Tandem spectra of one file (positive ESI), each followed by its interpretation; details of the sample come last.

{"Id": 1, "PrecursorMz": 423.2242, "Charge": "1+", "mz": [102.0549,120.0807,129.1021,130.0498,136.0756,147.0763,148.0603,191.1178,195.0875,197.1647,230.1286,231.1127,240.1340,242.1861,248.1394,249.1232,249.1595,258.1235,259.1075,260.1602,277.1178,405.1764], "intensity": [10,31,100,30,21,47,32,8,5,10,21,32,10,11,6,20,28,13,6,10,8,17], "annotation": ["C4H8NO2+","C8H10N+","C6H13N2O+","C5H8NO3+","C8H10NO+","C5H11N2O3+","C5H10NO4+","C11H15N2O+","C8H11N4O2+","C11H21N2O+","C13H16N3O+","C13H15N2O2+","C11H18N3O3+","C12H24N3O2+","C13H18N3O2+","C13H17N2O3+","C14H21N2O2+","C14H16N3O2+","C14H15N2O3+","C11H22N3O4+","C14H17N2O4+",""]}
Assignment: Ion C20H31N4O6+, likely [M+H]+ of C20H30N4O6; structure open. Observed at 0.9 min.
Candidates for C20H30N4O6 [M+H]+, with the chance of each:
  Tyr-Leu-Gln, CC(C)CC(NC(=O)C(N)Cc1ccc(O)cc1)C(=O)NC(CCC(N)=O)C(=O)O, p=0.20
  Tyr-Ile-Gln, CCC(C)C(NC(=O)C(N)Cc1ccc(O)cc1)C(=O)NC(CCC(N)=O)C(=O)O, p=0.09
  Leu-Tyr-Gln, CC(C)CC(N)C(=O)NC(Cc1ccc(O)cc1)C(=O)NC(CCC(N)=O)C(=O)O, p=0.04
  CC(C)CC(NC(=O)C(N)Cc1cccc(O)c1)C(=O)NC(CCC(N)=O)C(=O)O (in silico), p=0.03
  not listed, p=0.64

{"Id": 2, "PrecursorMz": 559.2715, "Charge": "1+", "mz": [101.0709,110.0711,129.1020,134.0446,173.1284,186.1236,187.1075,201.1231,209.0920,213.0869,218.1496,231.0974,232.1007,244.1290,266.1249,312.1666,327.2028,329.1818,330.1773,341.1453,411.2344,429.2456], "intensity": [83,6,17,13,51,8,9,35,7,4,7,100,6,4,5,5,4,16,4,13,4,7], "annotation": ["C4H9N2O+","C5H8N3+","C6H13N2O+","C4H8NO4+","C8H17N2O2+","C8H16N3O2+","C8H15N2O3+","C9H17N2O3+","C10H13N2O3+","","C9H20N3O3+","C9H15N2O5+","","","","","","","","","",""]}
Assignment: Tentative composition C23H39N6O10+. Observed at 0.9 min.

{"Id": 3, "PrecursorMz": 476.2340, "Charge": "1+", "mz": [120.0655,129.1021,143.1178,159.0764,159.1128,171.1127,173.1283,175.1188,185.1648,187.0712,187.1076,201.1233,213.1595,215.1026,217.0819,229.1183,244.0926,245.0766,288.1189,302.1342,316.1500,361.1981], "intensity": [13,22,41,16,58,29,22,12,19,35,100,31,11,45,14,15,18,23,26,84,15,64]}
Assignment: Low-mass fragments fit 159.0764 C6H11N2O3+, 120.0655 C4H10NO3+. Observed at 0.9 min.

{"Id": 4, "PrecursorMz": 346.1974, "Charge": "1+", "mz": [102.0549,110.0713,118.0862,120.0807,128.1069,129.1022,136.0757,157.1335,183.1127,184.1162,185.1283,186.1311,189.1232,201.1232,202.1270,211.1076,217.1543,227.1389,228.1423,229.1183,232.1402,243.1339], "intensity": [4,4,96,6,8,11,15,6,95,6,24,4,5,100,5,22,4,63,11,18,11,10], "annotation": ["C4H8NO2+","C5H8N3+","C5H12NO2+","C8H10N+","C7H14NO+","C6H13N2O+","C8H10NO+","C8H17N2O+","C9H15N2O2+","","C9H17N2O2+","","C8H17N2O3+","C9H17N2O3+","","C10H15N2O3+","C10H21N2O3+","C11H19N2O3+","","C10H17N2O4+","","C11H19N2O4+"]}
Assignment: Tentatively Glu-Val-Val, CC(C)C(NC(=O)C(NC(=O)C(N)CCC(=O)O)C(C)C)C(=O)O or a related isomer (C15H27N3O6, [M+H]+). Observed at 0.9 min.
Candidates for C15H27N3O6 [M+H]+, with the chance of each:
  Glu-Val-Val, CC(C)C(NC(=O)C(NC(=O)C(N)CCC(=O)O)C(C)C)C(=O)O, p=0.52
  not listed, p=0.48

{"Id": 5, "PrecursorMz": 424.1702, "Charge": "1+", "mz": [102.0549,120.0807,121.0840,129.1021,130.0498,136.0756,147.0763,148.0603,186.0912,195.0873,212.1028,231.1127,232.1162,241.0816,249.1232,249.1594,250.1273,250.1632,259.0923,259.1073,260.1602,277.1180], "intensity": [16,87,4,36,35,23,45,49,14,5,7,47,4,7,100,28,7,8,20,6,7,29], "annotation": ["C4H8NO2+","C8H10N+","","C6H13N2O+","C5H8NO3+","C8H10NO+","C5H11N2O3+","C5H10NO4+","C12H12NO+","C7H15O6+","C9H14N3O3+","C13H15N2O2+","","C10H13N2O5+","C13H17N2O3+","C14H21N2O2+","","","C10H15N2O6+","C14H15N2O3+","C11H22N3O4+","C14H17N2O4+"]}
Assignment: Tentatively Phe-Glu-Glu, NC(Cc1ccccc1)C(=O)NC(CCC(=O)O)C(=O)NC(CCC(=O)O)C(=O)O or a related isomer (C19H25N3O8, [M+H]+). Observed at 0.9 min.
Candidates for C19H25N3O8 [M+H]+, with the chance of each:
  Phe-Glu-Glu, NC(Cc1ccccc1)C(=O)NC(CCC(=O)O)C(=O)NC(CCC(=O)O)C(=O)O, p=0.35
  not listed, p=0.65

{"Id": 6, "PrecursorMz": 462.2341, "Charge": "1+", "mz": [129.1021,130.0499,130.0650,147.0763,148.0603,166.0532,169.1333,185.1646,197.1285,199.1440,201.0869,201.1231,203.1022,213.1596,231.0975,240.1341,244.1290,245.1330,249.1080,258.1444,265.1216,316.1290], "intensity": [42,6,5,22,10,9,6,14,5,6,6,5,5,8,12,25,100,5,25,8,16,17], "annotation": ["C6H13N2O+","C5H8NO3+","C9H8N+","C5H11N2O3+","C5H10NO4+","","C9H17N2O+","C10H21N2O+","C10H17N2O2+","C10H19N2O2+","C8H13N2O4+","C9H17N2O3+","C8H15N2O4+","C11H21N2O2+","C9H15N2O5+","C11H18N3O3+","C10H18N3O4+","","C9H17N2O6+","C11H20N3O4+","C18H17O2+","C16H18N3O4+"]}
Assignment: Tentative composition C22H32N5O6+. Observed at 0.9 min.

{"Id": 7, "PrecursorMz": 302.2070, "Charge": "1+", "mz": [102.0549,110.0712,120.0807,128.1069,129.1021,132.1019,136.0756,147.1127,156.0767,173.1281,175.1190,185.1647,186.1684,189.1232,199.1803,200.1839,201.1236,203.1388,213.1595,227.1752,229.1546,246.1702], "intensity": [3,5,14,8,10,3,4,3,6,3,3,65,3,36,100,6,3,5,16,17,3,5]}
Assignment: Ranked ion formulas (unconfirmed): C14H28N3O4+, score 0.34. Precursor loses C2H5NO2 to 227.1752. Low-mass fragments fit 156.0767 C6H10N3O2+, 120.0807 C8H10N+. Observed at 0.9 min.

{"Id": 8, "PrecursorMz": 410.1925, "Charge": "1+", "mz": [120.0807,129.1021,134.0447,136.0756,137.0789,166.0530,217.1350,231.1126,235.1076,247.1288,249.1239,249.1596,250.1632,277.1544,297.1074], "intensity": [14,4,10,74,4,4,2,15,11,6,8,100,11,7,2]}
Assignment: Ranked ion formulas (unconfirmed): C19H28N3O7+, score 0.35. Low-mass fragments fit 120.0807 C8H10N+. Observed at 1.0 min.

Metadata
Sample origin: Streptomyces sp.
Mass spectrometer: Q Exactive
Preparation in this study: Strains grown 14 days at 28 C on solid ISP-2 in 96-deep-well plates, extracted with methanol by sonication, dried, redissolved in 50% methanol. Kinetex C18 UHPLC, Q Exactive, positive mode DDA.
Study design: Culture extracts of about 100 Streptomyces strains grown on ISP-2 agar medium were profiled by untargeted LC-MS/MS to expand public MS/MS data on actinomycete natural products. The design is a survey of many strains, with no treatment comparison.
Sample metadata: material: culture extract; extract: methanol; method: C18 reversed phase, positive mode DDA, Q Exactive; medium: ISP-2 agar; time: 14 days
Project: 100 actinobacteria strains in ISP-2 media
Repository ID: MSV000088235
